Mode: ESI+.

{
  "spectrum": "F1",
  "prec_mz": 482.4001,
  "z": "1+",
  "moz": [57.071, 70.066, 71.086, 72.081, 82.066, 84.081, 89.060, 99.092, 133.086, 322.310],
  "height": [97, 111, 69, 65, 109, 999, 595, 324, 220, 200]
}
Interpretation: Low-mass fragments fit 99.092 C5H11N2+, 89.060 C4H9O2+, 84.081 C5H10N+, 82.066 C5H8N+, 72.081 C4H10N+, 71.086 C5H11+, 70.066 C4H8N+, 57.071 C4H9+. Often a marker: 89.060 (polyethylene glycol unit), 84.081 (lysine or pipecolate immonium); isomers are possible. Formula: undetermined. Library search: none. Observed at 7.7 min.

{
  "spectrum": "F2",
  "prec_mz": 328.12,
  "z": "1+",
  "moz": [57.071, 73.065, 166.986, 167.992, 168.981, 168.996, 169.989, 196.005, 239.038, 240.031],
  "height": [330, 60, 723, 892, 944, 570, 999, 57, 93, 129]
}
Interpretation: Low-mass fragments fit 73.065 C4H9O+, 57.071 C4H9+. Formula: undetermined. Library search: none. Observed at 7.4 min.

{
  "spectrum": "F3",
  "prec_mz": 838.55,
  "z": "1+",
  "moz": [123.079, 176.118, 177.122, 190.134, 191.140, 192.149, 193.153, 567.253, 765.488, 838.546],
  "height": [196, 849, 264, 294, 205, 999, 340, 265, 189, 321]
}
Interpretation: Formula: undetermined. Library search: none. Observed at 7.6 min.

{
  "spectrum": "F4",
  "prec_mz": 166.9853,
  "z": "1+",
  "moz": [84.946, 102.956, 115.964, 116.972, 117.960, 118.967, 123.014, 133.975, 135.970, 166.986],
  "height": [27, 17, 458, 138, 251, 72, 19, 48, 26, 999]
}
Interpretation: Reads as inorganic or metal-containing ion. Estimated probability 0.65. Observed at 7.4 min.

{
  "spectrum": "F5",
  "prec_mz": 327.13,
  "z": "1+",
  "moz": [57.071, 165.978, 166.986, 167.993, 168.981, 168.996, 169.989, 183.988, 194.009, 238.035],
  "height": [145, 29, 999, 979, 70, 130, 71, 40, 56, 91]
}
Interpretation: Low-mass fragments fit 57.071 C4H9+. Formula: undetermined. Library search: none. Observed at 7.4 min.

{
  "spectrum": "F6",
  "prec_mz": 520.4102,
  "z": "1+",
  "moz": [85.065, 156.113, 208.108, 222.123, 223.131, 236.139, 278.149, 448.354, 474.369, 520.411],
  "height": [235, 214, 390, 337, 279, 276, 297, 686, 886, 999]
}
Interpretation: Low-mass fragments fit 156.113 C7H14N3O+, 85.065 C5H9O+. Formula: undetermined. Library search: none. Observed at 7.6 min.

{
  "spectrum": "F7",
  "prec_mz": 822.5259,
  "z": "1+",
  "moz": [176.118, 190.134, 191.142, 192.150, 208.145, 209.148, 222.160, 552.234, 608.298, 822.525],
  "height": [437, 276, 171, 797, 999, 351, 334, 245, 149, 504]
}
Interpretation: Formula: undetermined. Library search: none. Observed at 7.8 min.

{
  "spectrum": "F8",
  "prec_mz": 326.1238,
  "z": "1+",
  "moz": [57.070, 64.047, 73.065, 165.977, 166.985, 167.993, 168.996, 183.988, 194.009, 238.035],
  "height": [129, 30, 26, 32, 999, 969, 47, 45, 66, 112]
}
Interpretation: Low-mass fragments fit 57.070 C4H9+. Formula: undetermined. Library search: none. Observed at 7.4 min.

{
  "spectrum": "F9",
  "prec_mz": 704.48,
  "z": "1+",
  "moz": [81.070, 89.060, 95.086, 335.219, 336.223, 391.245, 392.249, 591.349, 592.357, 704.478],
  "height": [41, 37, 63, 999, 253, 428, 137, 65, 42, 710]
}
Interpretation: Ion formula probably C39H68NaO9+. Observed at 7.5 min.

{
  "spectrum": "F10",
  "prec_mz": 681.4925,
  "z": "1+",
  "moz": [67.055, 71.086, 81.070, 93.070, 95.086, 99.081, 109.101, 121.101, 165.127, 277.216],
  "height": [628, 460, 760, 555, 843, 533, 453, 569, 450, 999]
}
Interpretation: Low-mass fragments fit 121.101 C9H13+, 109.101 C8H13+, 99.081 C6H11O+, 95.086 C7H11+, 93.070 C7H9+, 81.070 C6H9+, 71.086 C5H11+, 67.055 C5H7+. Formula: undetermined. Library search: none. Observed at 7.5 min.

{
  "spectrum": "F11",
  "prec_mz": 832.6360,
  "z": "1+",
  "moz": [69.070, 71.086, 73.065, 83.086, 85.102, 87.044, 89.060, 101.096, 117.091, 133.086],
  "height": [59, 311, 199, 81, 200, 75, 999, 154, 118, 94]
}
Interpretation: Low-mass fragments fit 101.096 C6H13O+, 89.060 C4H9O2+, 87.044 C4H7O2+, 85.102 C6H13+, 83.086 C6H11+, 73.065 C4H9O+, 71.086 C5H11+, 69.070 C5H9+. Often a marker: 89.060 (polyethylene glycol unit); isomers are possible. Formula: undetermined. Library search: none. Observed at 7.8 min.

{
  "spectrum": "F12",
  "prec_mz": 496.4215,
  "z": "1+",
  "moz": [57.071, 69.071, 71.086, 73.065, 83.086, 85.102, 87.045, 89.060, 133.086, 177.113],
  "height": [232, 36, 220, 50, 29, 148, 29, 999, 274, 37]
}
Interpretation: Low-mass fragments fit 133.086 C6H13O3+, 89.060 C4H9O2+, 85.102 C6H13+, 73.065 C4H9O+, 71.086 C5H11+, 57.071 C4H9+. Often a marker: 133.086 (polyethylene glycol unit), 89.060 (polyethylene glycol unit); isomers are possible. Formula: undetermined. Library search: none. Observed at 7.5 min.

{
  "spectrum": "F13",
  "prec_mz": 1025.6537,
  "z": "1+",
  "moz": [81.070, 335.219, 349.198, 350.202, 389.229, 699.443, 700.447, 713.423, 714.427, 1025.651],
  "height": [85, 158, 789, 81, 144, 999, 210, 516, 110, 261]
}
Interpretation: Low-mass fragments fit 81.070 C6H9+. Formula: undetermined. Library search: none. Observed at 7.8 min.

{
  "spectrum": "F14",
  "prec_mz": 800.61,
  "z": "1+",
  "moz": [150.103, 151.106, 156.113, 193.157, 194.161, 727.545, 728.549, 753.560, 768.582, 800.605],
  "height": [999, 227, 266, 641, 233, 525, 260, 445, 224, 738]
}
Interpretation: Low-mass fragments fit 156.113 C7H14N3O+, 150.103 C8H12N3+. Formula: undetermined. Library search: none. Observed at 7.4 min.

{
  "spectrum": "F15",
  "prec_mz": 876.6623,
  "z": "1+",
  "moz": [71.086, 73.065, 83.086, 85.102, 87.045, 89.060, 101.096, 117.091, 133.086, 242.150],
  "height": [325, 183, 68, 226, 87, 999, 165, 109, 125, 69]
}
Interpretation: Low-mass fragments fit 117.091 C6H13O2+, 101.096 C6H13O+, 89.060 C4H9O2+, 87.045 C4H7O2+, 85.102 C6H13+, 83.086 C6H11+, 73.065 C4H9O+, 71.086 C5H11+. Often a marker: 89.060 (polyethylene glycol unit); isomers are possible. Formula: undetermined. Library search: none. Observed at 7.7 min.

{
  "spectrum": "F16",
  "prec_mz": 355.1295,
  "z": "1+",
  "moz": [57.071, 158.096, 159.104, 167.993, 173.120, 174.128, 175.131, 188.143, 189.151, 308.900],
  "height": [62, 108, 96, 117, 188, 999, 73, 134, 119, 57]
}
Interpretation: Low-mass fragments fit 174.128 C12H16N+, 158.096 C11H12N+, 57.071 C4H9+. Formula: undetermined. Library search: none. Observed at 7.7 min.

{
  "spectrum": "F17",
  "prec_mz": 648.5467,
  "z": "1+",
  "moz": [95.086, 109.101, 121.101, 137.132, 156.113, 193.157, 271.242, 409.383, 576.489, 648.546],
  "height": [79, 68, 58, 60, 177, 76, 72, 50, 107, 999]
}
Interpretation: Low-mass fragments fit 156.113 C7H14N3O+, 137.132 C10H17+, 121.101 C9H13+, 109.101 C8H13+, 95.086 C7H11+. Formula: undetermined. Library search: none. Observed at 7.7 min.

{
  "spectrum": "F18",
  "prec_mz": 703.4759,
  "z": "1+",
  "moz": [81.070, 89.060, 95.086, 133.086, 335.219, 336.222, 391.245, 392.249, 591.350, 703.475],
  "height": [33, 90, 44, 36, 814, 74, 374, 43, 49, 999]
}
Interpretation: Low-mass fragments fit 95.086 C7H11+, 89.060 C4H9O2+. Formula: undetermined. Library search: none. Observed at 7.5 min.

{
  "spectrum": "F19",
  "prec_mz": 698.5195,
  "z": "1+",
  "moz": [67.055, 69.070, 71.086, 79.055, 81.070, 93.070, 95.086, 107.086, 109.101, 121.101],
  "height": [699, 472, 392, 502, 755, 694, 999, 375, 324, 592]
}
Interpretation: Low-mass fragments fit 121.101 C9H13+, 109.101 C8H13+, 107.086 C8H11+, 95.086 C7H11+, 93.070 C7H9+, 81.070 C6H9+, 79.055 C6H7+, 71.086 C5H11+, 69.070 C5H9+, 67.055 C5H7+. Formula: undetermined. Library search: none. Observed at 7.5 min.

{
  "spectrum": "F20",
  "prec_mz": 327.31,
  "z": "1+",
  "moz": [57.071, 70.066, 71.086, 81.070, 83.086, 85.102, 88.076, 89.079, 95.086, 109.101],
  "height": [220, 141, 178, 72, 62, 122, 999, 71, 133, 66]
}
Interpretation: Low-mass fragments fit 109.101 C8H13+, 95.086 C7H11+, 88.076 C4H10NO+, 85.102 C6H13+, 83.086 C6H11+, 81.070 C6H9+, 71.086 C5H11+, 70.066 C4H8N+, 57.071 C4H9+. Formula: undetermined. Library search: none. Observed at 7.7 min.

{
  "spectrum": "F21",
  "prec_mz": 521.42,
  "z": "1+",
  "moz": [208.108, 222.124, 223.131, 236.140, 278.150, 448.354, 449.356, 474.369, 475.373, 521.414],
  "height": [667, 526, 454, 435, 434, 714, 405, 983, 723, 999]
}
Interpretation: Formula: undetermined. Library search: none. Observed at 7.7 min.

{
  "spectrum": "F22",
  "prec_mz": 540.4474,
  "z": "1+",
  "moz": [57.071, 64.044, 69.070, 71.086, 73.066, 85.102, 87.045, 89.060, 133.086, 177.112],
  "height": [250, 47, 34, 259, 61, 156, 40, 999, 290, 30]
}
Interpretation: Low-mass fragments fit 133.086 C6H13O3+, 89.060 C4H9O2+, 85.102 C6H13+, 73.066 C4H9O+, 71.086 C5H11+, 57.071 C4H9+. Often a marker: 133.086 (polyethylene glycol unit), 89.060 (polyethylene glycol unit); isomers are possible. Formula: undetermined. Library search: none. Observed at 7.5 min.

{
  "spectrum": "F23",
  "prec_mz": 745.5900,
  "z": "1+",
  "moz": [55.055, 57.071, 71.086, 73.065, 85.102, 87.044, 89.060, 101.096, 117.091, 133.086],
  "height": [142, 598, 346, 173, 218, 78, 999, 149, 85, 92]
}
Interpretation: Ion formula probably C38H82NO12+. The selected precursor is its M+1 isotope peak. Estimated probability 0.54. Observed at 7.8 min.

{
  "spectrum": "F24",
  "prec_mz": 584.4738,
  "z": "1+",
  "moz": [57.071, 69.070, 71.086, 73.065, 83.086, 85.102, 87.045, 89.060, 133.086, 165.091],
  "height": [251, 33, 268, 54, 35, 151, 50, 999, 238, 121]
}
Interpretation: Low-mass fragments fit 89.060 C4H9O2+, 87.045 C4H7O2+, 85.102 C6H13+, 73.065 C4H9O+, 71.086 C5H11+, 57.071 C4H9+. Often a marker: 89.060 (polyethylene glycol unit); isomers are possible. Formula: undetermined. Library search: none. Observed at 7.5 min.

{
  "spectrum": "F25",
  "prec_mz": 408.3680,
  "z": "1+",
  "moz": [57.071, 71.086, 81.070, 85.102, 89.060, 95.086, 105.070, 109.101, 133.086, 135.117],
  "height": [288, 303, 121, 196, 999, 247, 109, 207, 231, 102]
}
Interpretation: Low-mass fragments fit 135.117 C10H15+, 109.101 C8H13+, 105.070 C8H9+, 95.086 C7H11+, 89.060 C4H9O2+, 85.102 C6H13+, 81.070 C6H9+, 71.086 C5H11+, 57.071 C4H9+. Often a marker: 89.060 (polyethylene glycol unit); isomers are possible. Formula: undetermined. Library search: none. Observed at 7.6 min.

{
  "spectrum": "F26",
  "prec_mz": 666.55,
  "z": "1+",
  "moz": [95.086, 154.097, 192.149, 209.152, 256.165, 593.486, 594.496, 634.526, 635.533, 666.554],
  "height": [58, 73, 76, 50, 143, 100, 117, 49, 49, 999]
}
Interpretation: Low-mass fragments fit 154.097 C7H12N3O+, 95.086 C7H11+. Formula: undetermined. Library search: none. Observed at 7.6 min.

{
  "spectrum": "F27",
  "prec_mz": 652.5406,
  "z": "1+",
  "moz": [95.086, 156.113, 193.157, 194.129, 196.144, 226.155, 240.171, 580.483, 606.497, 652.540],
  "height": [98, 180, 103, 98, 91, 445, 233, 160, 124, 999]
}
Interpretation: Low-mass fragments fit 156.113 C7H14N3O+, 95.086 C7H11+. Formula: undetermined. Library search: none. Observed at 7.5 min.

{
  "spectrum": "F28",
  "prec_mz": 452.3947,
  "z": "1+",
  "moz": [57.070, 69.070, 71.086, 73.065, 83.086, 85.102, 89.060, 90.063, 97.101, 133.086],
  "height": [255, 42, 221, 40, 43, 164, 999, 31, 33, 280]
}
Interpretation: Low-mass fragments fit 89.060 C4H9O2+, 85.102 C6H13+, 71.086 C5H11+, 57.070 C4H9+. Often a marker: 89.060 (polyethylene glycol unit); isomers are possible. Formula: undetermined. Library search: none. Observed at 7.6 min.

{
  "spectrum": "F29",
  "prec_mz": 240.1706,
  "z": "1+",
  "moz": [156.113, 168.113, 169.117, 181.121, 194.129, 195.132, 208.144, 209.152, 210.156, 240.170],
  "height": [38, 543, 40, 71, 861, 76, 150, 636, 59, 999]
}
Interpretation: Low-mass fragments fit 168.113 C8H14N3O+. Formula: undetermined. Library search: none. Observed at 7.6 min.

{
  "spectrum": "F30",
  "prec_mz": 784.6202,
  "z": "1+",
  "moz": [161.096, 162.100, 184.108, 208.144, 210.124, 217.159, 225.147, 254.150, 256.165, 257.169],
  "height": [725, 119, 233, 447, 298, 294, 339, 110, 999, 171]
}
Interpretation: Formula: undetermined. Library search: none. Observed at 7.8 min.

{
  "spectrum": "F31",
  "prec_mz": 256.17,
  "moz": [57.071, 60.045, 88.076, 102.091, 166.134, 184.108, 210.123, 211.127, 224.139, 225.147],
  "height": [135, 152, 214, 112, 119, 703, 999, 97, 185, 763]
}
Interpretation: Low-mass fragments fit 60.045 C2H6NO+, 57.071 C4H9+. Formula: undetermined. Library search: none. Observed at 7.5 min.

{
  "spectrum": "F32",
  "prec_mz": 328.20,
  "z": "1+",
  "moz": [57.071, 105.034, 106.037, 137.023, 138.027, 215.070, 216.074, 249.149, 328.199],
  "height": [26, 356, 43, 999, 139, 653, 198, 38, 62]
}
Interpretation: [M+H]+ of C21H26O3; best candidate, uncertain: Octabenzone, CCCCCCCCOc1ccc(C(=O)c2ccccc2)c(O)c1. The selected precursor is its M+1 isotope peak. Estimated probability 0.52. Observed at 7.8 min.

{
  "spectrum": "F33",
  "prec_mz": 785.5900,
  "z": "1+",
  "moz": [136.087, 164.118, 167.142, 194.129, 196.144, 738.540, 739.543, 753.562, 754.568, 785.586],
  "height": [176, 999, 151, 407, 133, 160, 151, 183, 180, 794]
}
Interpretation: Low-mass fragments fit 164.118 C9H14N3+, 136.087 C7H10N3+. Formula: undetermined. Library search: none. Observed at 7.5 min.

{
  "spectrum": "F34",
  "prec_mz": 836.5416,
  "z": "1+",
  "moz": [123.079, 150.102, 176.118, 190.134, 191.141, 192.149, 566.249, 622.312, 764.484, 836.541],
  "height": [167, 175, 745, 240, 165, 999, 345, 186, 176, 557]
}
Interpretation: Low-mass fragments fit 150.102 C8H12N3+. Formula: undetermined. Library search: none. Observed at 7.6 min.

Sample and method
Organism: Euphorbiaceae
MS platform: Q-Exactive Plus
Preparation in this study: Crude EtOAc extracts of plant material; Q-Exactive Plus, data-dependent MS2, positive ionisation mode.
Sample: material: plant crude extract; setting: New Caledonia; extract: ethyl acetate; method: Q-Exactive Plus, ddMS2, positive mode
Data set: New Caledonian Euphorbiaceae part1
